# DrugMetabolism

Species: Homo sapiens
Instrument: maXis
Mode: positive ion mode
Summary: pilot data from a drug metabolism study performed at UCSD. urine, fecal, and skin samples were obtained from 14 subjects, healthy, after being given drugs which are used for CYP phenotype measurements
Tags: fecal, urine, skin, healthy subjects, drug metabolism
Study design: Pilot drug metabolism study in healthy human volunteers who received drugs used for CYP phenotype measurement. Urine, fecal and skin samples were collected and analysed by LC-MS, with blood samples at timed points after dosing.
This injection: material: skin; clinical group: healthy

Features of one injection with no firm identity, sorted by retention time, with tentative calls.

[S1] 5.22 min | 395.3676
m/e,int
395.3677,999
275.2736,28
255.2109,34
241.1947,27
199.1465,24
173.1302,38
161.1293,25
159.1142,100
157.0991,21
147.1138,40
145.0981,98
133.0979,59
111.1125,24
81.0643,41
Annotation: Ion formula probably C29H47+. This scan alone may not settle the call.

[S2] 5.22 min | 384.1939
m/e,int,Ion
384.1942,999,C24H27NNaO2+ (precursor)
338.3658,8,
309.2822,9,
290.0777,9,
283.2632,8,
279.0779,7,
273.0745,18,
272.0688,95,C16H11NNaO2+
272.0177,17,
267.2332,7,
239.1989,7,
197.1894,9,
123.1054,9,
109.0937,8,
Annotation: [M+Na]+ of C24H27NO2; best candidate, uncertain: Octocrylene, CCCCC(CC)COC(=O)C(C#N)=C(c1ccccc1)c1ccccc1. This scan alone may not settle the call. Estimated probability 0.67.
Chance of each structure for C24H27NO2 [M+Na]+: Octocrylene, CCCCC(CC)COC(=O)C(C#N)=C(c1ccccc1)c1ccccc1, p=67%; octan-2-yl 2-cyano-3,3-diphenylprop-2-enoate, CCCCCCC(C)OC(=O)C(C#N)=C(c1ccccc1)c1ccccc1, p=4%; something else, p=29%

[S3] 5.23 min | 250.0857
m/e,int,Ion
250.0861,275,C16H12NO2+ (precursor)
233.0779,173,
232.0750,999,C16H10NO+ (H2O lost)
205.0803,64,
204.0796,278,C15H10N+ (CH2O2 lost)
203.0704,46,
179.0840,27,
178.0747,36,
176.0638,23,
105.0290,42,
Annotation: [M+H]+ of C16H11NO2; best candidate, uncertain: 2-Cyano-3,3-diphenylacrylic acid, N#CC(C(=O)O)=C(c1ccccc1)c1ccccc1. Estimated probability 0.66.
Chance of each structure for C16H11NO2 [M+H]+: 2-Cyano-3,3-diphenylacrylic acid, N#CC(C(=O)O)=C(c1ccccc1)c1ccccc1, p=66%; something else, p=34%

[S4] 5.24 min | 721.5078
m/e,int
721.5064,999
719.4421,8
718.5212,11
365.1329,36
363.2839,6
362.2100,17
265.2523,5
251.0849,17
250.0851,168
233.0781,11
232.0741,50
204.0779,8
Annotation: Likely formula C36H74O12 ([M+Na]+, ion C36H74NaO12+). Another ion of the same compound would help confirm this. Estimated probability 0.76.

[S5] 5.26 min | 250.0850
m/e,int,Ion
233.0742,168,
232.0754,999,C16H10NO+ (H2O lost)
232.0430,128,
205.0864,41,
204.0810,186,C15H10N+ (CH2O2 lost)
203.0797,92,
203.0449,72,
189.1381,48,
179.0791,36,
176.0576,63,
150.0833,39,
135.1162,44,
119.0811,48,
106.0325,46,
Annotation: Likely formula C16H11NO2 ([M+H]+, ion C16H12NO2+). This scan alone may not settle the call. Estimated probability 0.92.

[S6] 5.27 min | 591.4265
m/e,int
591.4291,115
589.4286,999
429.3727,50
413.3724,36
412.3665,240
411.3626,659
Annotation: Likely formula C35H58O7 ([M+H]+, ion C35H59O7+).

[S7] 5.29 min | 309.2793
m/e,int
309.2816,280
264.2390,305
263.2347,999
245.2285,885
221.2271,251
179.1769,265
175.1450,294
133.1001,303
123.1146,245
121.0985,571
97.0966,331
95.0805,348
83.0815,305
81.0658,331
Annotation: Likely formula C20H36O2 ([M+H]+, ion C20H37O2+).

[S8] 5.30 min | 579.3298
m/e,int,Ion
579.3300,402,C28H52O10P+ (precursor)
523.2670,155,C24H44O10P+ (C4H8 lost)
505.2557,285,C24H42O9P+ (C4H10O lost)
450.2003,94,
449.1939,465,C20H34O9P+
393.1316,162,C16H26O9P+
375.1220,143,
319.0581,255,
293.1157,108,
262.9945,999,
244.9845,143,C8H6O7P+
237.0516,126,
234.9990,177,C7H8O7P+
180.9875,364,C4H6O6P+
Annotation: Ion formula probably C28H52O10P+. Estimated probability 0.67.

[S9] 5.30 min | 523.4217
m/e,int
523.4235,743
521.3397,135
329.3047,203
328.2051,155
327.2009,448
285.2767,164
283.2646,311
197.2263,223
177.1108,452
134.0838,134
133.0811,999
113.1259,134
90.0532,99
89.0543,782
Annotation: Ion formula probably C28H59O8+. This scan alone may not settle the call.

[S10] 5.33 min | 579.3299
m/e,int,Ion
579.3292,444,C28H52O10P+ (precursor)
523.2673,174,C24H44O10P+ (C4H8 lost)
505.2564,324,C24H42O9P+ (C4H10O lost)
449.1943,481,C20H34O9P+
393.1307,119,C16H26O9P+
375.1198,190,
319.0579,257,
293.1148,129,
263.9976,129,
262.9940,999,
244.9837,139,C8H6O7P+
237.0515,182,
235.0005,195,
180.9873,361,C4H6O6P+
Annotation: Ion formula probably C28H52O10P+. Estimated probability 0.67.

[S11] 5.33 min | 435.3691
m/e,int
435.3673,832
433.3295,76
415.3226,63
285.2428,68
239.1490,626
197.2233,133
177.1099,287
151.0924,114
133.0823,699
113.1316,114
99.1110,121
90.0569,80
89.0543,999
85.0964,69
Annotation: Ion formula probably C24H51O6+. This scan alone may not settle the call. Some main peaks are unassigned, so the spectrum may be mixed.

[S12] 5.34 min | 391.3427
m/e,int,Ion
391.3414,746,C22H47O5+ (precursor)
389.2928,66,
389.2745,60,
375.3225,38,
285.2792,73,C18H37O2+
197.2264,123,C14H29+
195.1204,999,C8H19O5+
177.1097,124,
151.0905,59,
133.0816,334,
113.1251,54,
107.0651,120,
89.0542,500,
85.0979,81,
Annotation: Likely formula C22H46O5 ([M+H]+, ion C22H47O5+). This scan alone may not settle the call. Estimated probability 0.83.
Chance of each structure for C22H46O5 [M+H]+: 2-[2-[2-(2-tetradecoxyethoxy)ethoxy]ethoxy]ethanol, CCCCCCCCCCCCCCOCCOCCOCCOCCO, p=31%; 2-[2-[2-(2-tetradecan-6-yloxyethoxy)ethoxy]ethoxy]ethanol, CCCCCCCCC(CCCCC)OCCOCCOCCOCCO, p=7%; 2-[2-[2-(2-tetradecan-7-yloxyethoxy)ethoxy]ethoxy]ethanol, CCCCCCCC(CCCCCC)OCCOCCOCCOCCO, p=5%; 2-[2-[2-(2-tetradecan-4-yloxyethoxy)ethoxy]ethoxy]ethanol, CCCCCCCCCCC(CCC)OCCOCCOCCOCCO, p=3%; something else, p=54%

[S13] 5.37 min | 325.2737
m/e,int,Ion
325.2729,282,C20H37O3+ (precursor)
280.2337,239,
279.2316,999,C18H31O2+ (C2H6O lost)
252.2396,126,
251.2365,381,C17H31O+ (C3H6O2 lost)
233.2279,142,
183.1374,814,C11H19O2+
169.1572,350,C11H21O+
169.1208,254,C10H17O2+
153.1239,111,
141.1254,538,C9H17O+
127.1064,152,
121.0995,109,C9H13+
81.0641,122,
Annotation: A weak lead: FA 18:2;O ethyl ester, C20H36O3, [M+H]+. Estimated probability 0.51.

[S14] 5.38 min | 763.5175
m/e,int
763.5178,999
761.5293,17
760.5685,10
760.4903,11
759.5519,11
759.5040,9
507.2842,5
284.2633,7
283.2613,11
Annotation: Ion formula probably C42H77NaO8P+. Another ion of the same compound would help confirm this.

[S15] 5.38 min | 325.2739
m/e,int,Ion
325.2703,266,C20H37O3+ (precursor)
280.2345,260,
279.2314,999,C18H31O2+ (C2H6O lost)
261.2222,136,C18H29O+ (C2H8O2 lost)
251.2349,388,C17H31O+ (C3H6O2 lost)
233.2235,165,C17H29+ (C3H8O3 lost)
184.1383,126,
183.1360,840,C11H19O2+
169.1561,261,
153.1248,188,
142.1287,98,
141.1252,566,C9H17O+
139.1111,128,C9H15O+
121.0946,115,
Annotation: A weak lead: FA 18:2;O ethyl ester, C20H36O3, [M+H]+. Estimated probability 0.50.
